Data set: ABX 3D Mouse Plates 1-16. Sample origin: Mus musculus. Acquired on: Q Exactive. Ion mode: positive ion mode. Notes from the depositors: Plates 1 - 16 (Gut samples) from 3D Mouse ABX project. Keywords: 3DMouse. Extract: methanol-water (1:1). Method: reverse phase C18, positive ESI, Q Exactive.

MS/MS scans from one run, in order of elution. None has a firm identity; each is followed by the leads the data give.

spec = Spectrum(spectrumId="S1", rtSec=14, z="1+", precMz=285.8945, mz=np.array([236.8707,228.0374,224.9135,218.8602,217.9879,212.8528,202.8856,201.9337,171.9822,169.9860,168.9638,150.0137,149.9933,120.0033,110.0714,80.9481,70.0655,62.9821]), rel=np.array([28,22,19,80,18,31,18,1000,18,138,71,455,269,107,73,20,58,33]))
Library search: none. No confident formula. By mass alone: 70.0655 C4H8N+.

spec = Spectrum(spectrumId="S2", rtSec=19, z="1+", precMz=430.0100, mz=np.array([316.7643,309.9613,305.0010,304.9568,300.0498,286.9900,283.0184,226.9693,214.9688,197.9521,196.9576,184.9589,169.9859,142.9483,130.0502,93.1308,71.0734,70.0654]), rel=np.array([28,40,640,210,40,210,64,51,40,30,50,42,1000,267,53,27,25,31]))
Reads as inorganic or metal-containing ion. Estimated probability 0.65.

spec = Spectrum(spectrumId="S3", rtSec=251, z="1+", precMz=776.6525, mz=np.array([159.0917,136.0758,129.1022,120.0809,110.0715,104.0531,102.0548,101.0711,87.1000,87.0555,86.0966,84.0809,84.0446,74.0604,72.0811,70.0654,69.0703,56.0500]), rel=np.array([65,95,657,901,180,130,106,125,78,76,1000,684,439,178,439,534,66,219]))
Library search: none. No confident formula. By mass alone: 159.0917 C10H11N2+, 136.0758 C8H10NO+, 129.1022 C6H13N2O+, 120.0809 C8H10N+, 110.0715 C5H8N3+, 102.0548 C4H8NO2+, 101.0711 C4H9N2O+, 87.0555 C3H7N2O+, 86.0966 C5H12N+, 84.0809 C5H10N+, 84.0446 C4H6NO+, 74.0604 C3H8NO+, 72.0811 C4H10N+, 70.0654 C4H8N+, 69.0703 C5H9+, 56.0500 C3H6N+.

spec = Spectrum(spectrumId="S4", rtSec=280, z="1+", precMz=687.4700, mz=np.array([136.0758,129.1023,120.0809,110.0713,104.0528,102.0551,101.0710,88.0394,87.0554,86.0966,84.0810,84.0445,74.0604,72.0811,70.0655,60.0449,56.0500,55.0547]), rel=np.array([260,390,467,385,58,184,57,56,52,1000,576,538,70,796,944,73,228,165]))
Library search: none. No confident formula. By mass alone: 136.0758 C8H10NO+, 129.1023 C6H13N2O+, 120.0809 C8H10N+, 110.0713 C5H8N3+, 102.0551 C4H8NO2+, 101.0710 C4H9N2O+, 88.0394 C3H6NO2+, 87.0554 C3H7N2O+, 86.0966 C5H12N+, 84.0810 C5H10N+, 84.0445 C4H6NO+, 74.0604 C3H8NO+, 72.0811 C4H10N+, 70.0655 C4H8N+, 60.0449 C2H6NO+, 56.0500 C3H6N+, 55.0547 C4H7+.

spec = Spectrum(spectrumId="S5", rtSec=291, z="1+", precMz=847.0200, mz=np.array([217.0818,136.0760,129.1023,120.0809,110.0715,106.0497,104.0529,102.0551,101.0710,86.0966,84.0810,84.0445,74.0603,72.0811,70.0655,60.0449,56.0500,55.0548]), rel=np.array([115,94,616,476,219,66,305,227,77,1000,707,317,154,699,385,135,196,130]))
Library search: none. No confident formula. By mass alone: 136.0760 C8H10NO+, 129.1023 C6H13N2O+, 120.0809 C8H10N+, 110.0715 C5H8N3+, 106.0497 C3H8NO3+, 102.0551 C4H8NO2+, 101.0710 C4H9N2O+, 86.0966 C5H12N+, 84.0810 C5H10N+, 84.0445 C4H6NO+, 74.0603 C3H8NO+, 72.0811 C4H10N+, 70.0655 C4H8N+, 60.0449 C2H6NO+, 56.0500 C3H6N+, 55.0548 C4H7+.

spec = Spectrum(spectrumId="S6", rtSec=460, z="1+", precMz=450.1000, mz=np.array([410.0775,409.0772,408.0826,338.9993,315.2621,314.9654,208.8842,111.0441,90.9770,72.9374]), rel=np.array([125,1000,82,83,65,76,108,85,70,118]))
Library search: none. Ranked ion formulas (unconfirmed): C18H21NNaO11+ (score 0.18, explains 43%). By mass alone: 111.0441 C6H7O2+.
